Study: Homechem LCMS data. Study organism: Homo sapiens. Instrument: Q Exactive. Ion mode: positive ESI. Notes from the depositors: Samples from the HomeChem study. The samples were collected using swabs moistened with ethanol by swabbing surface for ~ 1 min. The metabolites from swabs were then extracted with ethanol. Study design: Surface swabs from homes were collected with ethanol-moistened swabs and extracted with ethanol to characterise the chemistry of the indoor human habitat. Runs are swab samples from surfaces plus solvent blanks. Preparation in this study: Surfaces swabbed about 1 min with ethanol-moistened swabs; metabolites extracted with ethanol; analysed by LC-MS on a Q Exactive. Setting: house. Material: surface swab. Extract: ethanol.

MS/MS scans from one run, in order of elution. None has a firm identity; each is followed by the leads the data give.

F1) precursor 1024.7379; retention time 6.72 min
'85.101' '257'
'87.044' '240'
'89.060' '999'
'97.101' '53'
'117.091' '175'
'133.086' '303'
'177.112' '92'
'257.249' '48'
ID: Tentatively CCCCCCCCCCCCCCOCCOCCOCCOCCOCCOCCOCCOCCOCCOCCOCCOCCOCCOCCOCCOCCOCCOCCO or a related isomer (C50H102O19, [M+NH4]+).
Chance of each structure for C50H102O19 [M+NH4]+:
CCCCCCCCCCCCCCOCCOCCOCCOCCOCCOCCOCCOCCOCCOCCOCCOCCOCCOCCOCCOCCOCCOCCO: 0.33
none of these: 0.67
Fragment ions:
m/z 85.101 C6H13+
m/z 87.044 C4H7O2+
m/z 89.060 C4H9O2+
m/z 97.101 C7H13+
m/z 117.091 C6H13O2+
m/z 133.086 C6H13O3+
m/z 177.112 C8H17O4+
m/z 257.249 C16H33O2+

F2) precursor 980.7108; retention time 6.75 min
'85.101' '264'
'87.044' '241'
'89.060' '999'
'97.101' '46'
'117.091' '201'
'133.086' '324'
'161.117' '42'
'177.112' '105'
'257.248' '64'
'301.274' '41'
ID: Likely formula C48H98O18 ([M+NH4]+, ion C48H102NO18+).
Chance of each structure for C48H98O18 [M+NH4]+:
CCCCCCCCCCOCC(C)OCC(C)OCC(C)OCC(C)OCCOCCOCCOCCOCCOCCOCCOCCOCCOCCOCCOCCOCCO (in silico): 0.12
none of these: 0.88
Fragment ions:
m/z 85.101 C6H13+
m/z 87.044 C4H7O2+
m/z 89.060 C4H9O2+
m/z 97.101 C7H13+
m/z 117.091 C6H13O2+
m/z 133.086 C6H13O3+
m/z 161.117 C8H17O3+
m/z 177.112 C8H17O4+
m/z 257.248 C16H33O2+
m/z 301.274 C18H37O3+

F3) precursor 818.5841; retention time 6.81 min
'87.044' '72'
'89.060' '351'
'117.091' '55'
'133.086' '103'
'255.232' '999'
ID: Likely CCCCCCCCCCCCCC(=O)OCCOCCOCCOCCOCCOCCOCCOCCOCCOCCOCCOCCOCCO or a close isomer (C40H80O15, [M+NH4]+).
Chance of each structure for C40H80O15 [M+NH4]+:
CCCCCCCCCCCCCC(=O)OCCOCCOCCOCCOCCOCCOCCOCCOCCOCCOCCOCCOCCO: 0.73
none of these: 0.27
Fragment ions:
m/z 87.044 C4H7O2+
m/z 89.060 C4H9O2+
m/z 117.091 C6H13O2+
m/z 133.086 C6H13O3+
m/z 255.232 C16H31O2+

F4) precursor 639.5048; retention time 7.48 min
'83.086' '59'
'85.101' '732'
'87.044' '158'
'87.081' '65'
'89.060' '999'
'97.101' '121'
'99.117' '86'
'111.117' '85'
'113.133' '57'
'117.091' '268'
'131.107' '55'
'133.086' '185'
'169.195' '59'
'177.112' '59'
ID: Tentatively CCCCCCCCCCCCCCCCOCCOCCOCCOCCOCCOCCOCCOCCOCCO or a related isomer (C34H70O10, [M+H]+).
Fragment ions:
m/z 83.086 C6H11+
m/z 85.101 C6H13+
m/z 87.044 C4H7O2+
m/z 87.081 C5H11O+
m/z 97.101 C7H13+
m/z 99.117 C7H15+
m/z 111.117 C8H15+
m/z 113.133 C8H17+
m/z 117.091 C6H13O2+
m/z 131.107 C7H15O2+
m/z 169.195 C12H25+

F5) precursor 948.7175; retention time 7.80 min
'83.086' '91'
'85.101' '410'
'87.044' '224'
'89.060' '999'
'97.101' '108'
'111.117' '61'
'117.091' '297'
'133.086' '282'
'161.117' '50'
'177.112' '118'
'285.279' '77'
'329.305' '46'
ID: Likely formula C48H98O16 ([M+NH4]+, ion C48H102NO16+).
Chance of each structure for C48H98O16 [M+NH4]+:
CCCCCCCCCCCCCCCCCCOCCOCCOCCOCCOCCOCCOCCOCCOCCOCCOCCOCCOCCOCCOCCO: 0.48
none of these: 0.52
Fragment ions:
m/z 83.086 C6H11+
m/z 85.101 C6H13+
m/z 87.044 C4H7O2+
m/z 89.060 C4H9O2+
m/z 97.101 C7H13+
m/z 111.117 C8H15+
m/z 117.091 C6H13O2+
m/z 133.086 C6H13O3+
m/z 161.117 C8H17O3+
m/z 177.112 C8H17O4+
m/z 285.279 C18H37O2+
m/z 329.305 C20H41O3+

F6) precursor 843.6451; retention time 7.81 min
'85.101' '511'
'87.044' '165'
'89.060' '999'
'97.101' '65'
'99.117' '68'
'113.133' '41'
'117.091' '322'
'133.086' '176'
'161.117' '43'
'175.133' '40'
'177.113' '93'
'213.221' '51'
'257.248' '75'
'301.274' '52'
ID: Tentatively CCCCCCCCCCCCCCCCCCOCCOCCOCCOCCOCCOCCOCCOCCOCCOCCOCCOCCOCCO or a related isomer (C44H90O14, [M+H]+).
Chance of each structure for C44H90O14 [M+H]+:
CCCCCCCCCCCCCCCCCCOCCOCCOCCOCCOCCOCCOCCOCCOCCOCCOCCOCCOCCO: 0.11
CCCCCCCCCCCCOCCOCCOCCOCCOCCOCCOCCOCCOCCOCCOCCOCCOCCOCCCCCC (in silico): 0.04
none of these: 0.85
Fragment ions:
m/z 85.101 C6H13+
m/z 87.044 C4H7O2+
m/z 89.060 C4H9O2+
m/z 97.101 C7H13+
m/z 99.117 C7H15+
m/z 113.133 C8H17+
m/z 117.091 C6H13O2+
m/z 133.086 C6H13O3+
m/z 161.117 C8H17O3+
m/z 175.133 C9H19O3+
m/z 177.113 C8H17O4+
m/z 213.221 C14H29O+
m/z 257.248 C16H33O2+
m/z 301.274 C18H37O3+

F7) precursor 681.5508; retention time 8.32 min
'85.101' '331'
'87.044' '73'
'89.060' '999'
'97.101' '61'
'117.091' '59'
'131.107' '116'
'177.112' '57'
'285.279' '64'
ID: Ion formula probably C37H77O10+. Another ion of the same compound would help confirm this.
Fragment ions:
m/z 85.101 C6H13+
m/z 87.044 C4H7O2+
m/z 97.101 C7H13+
m/z 117.091 C6H13O2+
m/z 131.107 C7H15O2+
m/z 285.279 C18H37O2+

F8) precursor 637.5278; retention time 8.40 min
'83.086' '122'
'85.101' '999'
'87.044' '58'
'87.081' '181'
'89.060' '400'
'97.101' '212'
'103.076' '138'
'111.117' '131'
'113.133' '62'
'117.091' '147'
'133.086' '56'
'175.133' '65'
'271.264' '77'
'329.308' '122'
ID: Ion formula probably C35H73O9+. Another ion of the same compound would help confirm this.
Fragment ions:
m/z 83.086 C6H11+
m/z 85.101 C6H13+
m/z 87.044 C4H7O2+
m/z 87.081 C5H11O+
m/z 97.101 C7H13+
m/z 103.076 C5H11O2+
m/z 111.117 C8H15+
m/z 113.133 C8H17+
m/z 117.091 C6H13O2+
m/z 175.133 C9H19O3+
m/z 271.264 C17H35O2+

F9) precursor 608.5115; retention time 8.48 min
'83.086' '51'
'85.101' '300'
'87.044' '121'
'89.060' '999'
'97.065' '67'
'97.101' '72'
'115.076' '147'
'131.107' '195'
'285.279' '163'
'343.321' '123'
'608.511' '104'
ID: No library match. Tentative formulas, best first: C33H70NO8+ (93% of fragment height). Top candidate: [M+NH4]+ of C33H66O8. Assuming C33H70NO8+: fragments: 343.321 C21H43O3+, 285.279 C18H37O2+, 131.107 C7H15O2+, 115.076 C6H11O2+, 97.101 C7H13+, 97.065 C6H9O+, 87.044 C4H7O2+, 85.101 C6H13+, 83.086 C6H11+.

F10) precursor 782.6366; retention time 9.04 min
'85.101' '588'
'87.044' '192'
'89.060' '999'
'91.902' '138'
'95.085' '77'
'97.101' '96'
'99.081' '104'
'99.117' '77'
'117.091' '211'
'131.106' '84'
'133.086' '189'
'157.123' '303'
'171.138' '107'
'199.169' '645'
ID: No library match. No confident formula. Low-mass fragments fit 171.138 C10H19O2+, 157.123 C9H17O2+, 133.086 C6H13O3+, 117.091 C6H13O2+, 99.117 C7H15+, 99.081 C6H11O+, 97.101 C7H13+, 95.085 C7H11+, 89.060 C4H9O2+, 87.044 C4H7O2+, 85.101 C6H13+.
